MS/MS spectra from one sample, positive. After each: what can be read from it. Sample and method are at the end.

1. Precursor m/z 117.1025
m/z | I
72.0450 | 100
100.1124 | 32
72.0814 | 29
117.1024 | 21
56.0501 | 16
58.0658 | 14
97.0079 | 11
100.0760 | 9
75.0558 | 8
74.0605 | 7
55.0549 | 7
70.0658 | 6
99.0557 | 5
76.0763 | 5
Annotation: C5H13N2O+; most likely C5H12N2O as [M+H]+. No structure assigned. Retention time: 0.3 min.

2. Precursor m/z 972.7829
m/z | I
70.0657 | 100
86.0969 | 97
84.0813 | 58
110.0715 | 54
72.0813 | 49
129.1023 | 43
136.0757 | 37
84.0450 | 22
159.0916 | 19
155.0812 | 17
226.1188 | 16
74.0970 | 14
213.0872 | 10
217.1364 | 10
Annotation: Fragments with one fitting formula: 136.0757 C8H10NO+, 129.1023 C6H13N2O+, 110.0715 C5H8N3+, 86.0969 C5H12N+, 84.0813 C5H10N+, 84.0450 C4H6NO+, 72.0813 C4H10N+, 70.0657 C4H8N+. Commonly read as 136.0757 (tyrosine immonium), 110.0715 (histidine immonium), 86.0969 (leucine or isoleucine immonium), though other structures fit. Retention time: 0.4 min.

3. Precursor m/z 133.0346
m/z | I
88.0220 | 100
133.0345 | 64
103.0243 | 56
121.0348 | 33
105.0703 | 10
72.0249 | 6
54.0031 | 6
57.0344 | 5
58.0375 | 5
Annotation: Mass differences fit CH2O to 103.0243. Retention time: 0.6 min.

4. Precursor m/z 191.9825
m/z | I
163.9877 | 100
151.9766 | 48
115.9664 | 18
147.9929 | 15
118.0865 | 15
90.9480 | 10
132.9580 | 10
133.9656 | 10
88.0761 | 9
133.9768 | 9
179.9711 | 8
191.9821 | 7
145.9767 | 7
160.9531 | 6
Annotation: Likely inorganic or metal-containing ion. Retention time: 0.6 min.

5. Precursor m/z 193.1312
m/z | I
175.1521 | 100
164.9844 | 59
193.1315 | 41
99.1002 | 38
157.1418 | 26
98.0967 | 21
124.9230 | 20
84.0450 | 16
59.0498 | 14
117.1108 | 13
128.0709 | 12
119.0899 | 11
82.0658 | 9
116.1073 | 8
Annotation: Composition C9H18N2NaO+; not identified further. Another ion of the same compound would help confirm this. Much of the strong signal is not assigned to this ion. Retention time: 0.6 min.

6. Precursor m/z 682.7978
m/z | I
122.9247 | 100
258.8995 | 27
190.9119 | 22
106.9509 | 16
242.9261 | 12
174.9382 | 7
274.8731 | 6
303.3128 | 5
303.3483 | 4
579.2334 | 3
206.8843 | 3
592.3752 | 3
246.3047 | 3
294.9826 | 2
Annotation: Likely inorganic or metal-containing ion. Retention time: 0.6 min.

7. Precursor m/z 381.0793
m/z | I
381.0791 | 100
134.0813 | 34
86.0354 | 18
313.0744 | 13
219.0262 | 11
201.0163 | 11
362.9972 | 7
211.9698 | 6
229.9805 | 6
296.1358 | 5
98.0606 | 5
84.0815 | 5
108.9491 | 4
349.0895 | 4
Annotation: Mass differences fit C6H10O5 to 219.0262, C6H12O6 to 201.0163. Fragments with one fitting formula: 134.0813 C5H12NO3+, 98.0606 C5H8NO+. Retention time: 0.7 min.

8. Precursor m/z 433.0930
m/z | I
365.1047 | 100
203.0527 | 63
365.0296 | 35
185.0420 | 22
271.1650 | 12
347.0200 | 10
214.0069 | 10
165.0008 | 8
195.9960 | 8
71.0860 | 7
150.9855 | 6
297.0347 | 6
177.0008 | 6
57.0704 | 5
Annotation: Fragments with one fitting formula: 71.0860 C5H11+, 57.0704 C4H9+. Retention time: 0.7 min.

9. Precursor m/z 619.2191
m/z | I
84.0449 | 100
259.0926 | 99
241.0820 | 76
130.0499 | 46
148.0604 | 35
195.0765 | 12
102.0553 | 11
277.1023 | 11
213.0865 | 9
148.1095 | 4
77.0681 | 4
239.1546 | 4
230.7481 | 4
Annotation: Fragments with one fitting formula: 148.0604 C5H10NO4+, 130.0499 C5H8NO3+, 102.0553 C4H8NO2+, 84.0449 C4H6NO+. Commonly read as 84.0449 (glutamate or glutamine fragment), though other structures fit. Retention time: 0.7 min.

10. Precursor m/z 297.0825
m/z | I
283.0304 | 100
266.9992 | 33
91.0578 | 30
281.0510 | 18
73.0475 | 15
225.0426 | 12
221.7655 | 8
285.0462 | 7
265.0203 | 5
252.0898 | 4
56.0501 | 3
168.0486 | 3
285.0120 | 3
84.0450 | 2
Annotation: Likely iron adduct ion: FeC10H25O4S+. Retention time: 0.8 min.

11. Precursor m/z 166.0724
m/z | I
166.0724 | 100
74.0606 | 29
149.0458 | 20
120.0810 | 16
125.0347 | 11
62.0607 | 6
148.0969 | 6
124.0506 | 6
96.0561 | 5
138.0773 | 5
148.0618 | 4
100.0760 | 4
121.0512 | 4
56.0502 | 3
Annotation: Assigned ions: 149.0458 C6H5N4O+, 124.0506 C5H6N3O+, 96.0561 C4H6N3+. Composition C6H8N5O+; not identified further. Possibly formed in the source. Retention time: 0.8 min.

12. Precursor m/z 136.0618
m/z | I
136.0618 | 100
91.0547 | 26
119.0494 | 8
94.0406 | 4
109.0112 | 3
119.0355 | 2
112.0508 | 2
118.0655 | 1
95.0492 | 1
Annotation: Composition C5H6N5+; not identified further. Retention time: 0.9 min.

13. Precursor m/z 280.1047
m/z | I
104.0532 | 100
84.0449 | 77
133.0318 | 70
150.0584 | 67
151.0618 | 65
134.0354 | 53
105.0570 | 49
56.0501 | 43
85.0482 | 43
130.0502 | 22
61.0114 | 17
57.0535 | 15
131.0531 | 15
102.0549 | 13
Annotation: [M+H]+ of C10H18N2O5S; best candidate, uncertain: gamma-Glutamylmethionine, CSCCC(NC(=O)CCC(N)C(=O)O)C(=O)O. What was isolated is the M+1 isotope of that ion. Retention time: 0.9 min.

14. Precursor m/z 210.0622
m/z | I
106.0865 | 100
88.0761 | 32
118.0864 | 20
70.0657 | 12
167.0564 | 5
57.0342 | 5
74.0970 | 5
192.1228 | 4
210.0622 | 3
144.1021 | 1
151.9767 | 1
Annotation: Tentative formulas, best first: C7H16NO2S2+ 0.27. Fragments with one fitting formula: 167.0564 C6H7N4O2+, 118.0864 C5H12NO2+, 106.0865 C4H12NO2+. Retention time: 1.0 min.

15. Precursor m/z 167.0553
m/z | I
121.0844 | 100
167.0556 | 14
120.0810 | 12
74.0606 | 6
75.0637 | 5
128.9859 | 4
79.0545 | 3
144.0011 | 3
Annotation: Fragments with one fitting formula: 74.0606 C3H8NO+. Retention time: 1.0 min.

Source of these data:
Organism: Synechococcus elongatus
Instrument: Q Exactive HF
Preparation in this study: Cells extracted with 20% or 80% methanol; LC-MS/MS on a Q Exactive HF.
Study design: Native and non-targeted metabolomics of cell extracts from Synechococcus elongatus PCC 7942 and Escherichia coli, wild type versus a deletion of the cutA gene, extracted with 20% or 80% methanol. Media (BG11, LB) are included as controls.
Sample metadata: strain: PCC 7942; extract: 80% methanol; genotype: cutA deletion
Project: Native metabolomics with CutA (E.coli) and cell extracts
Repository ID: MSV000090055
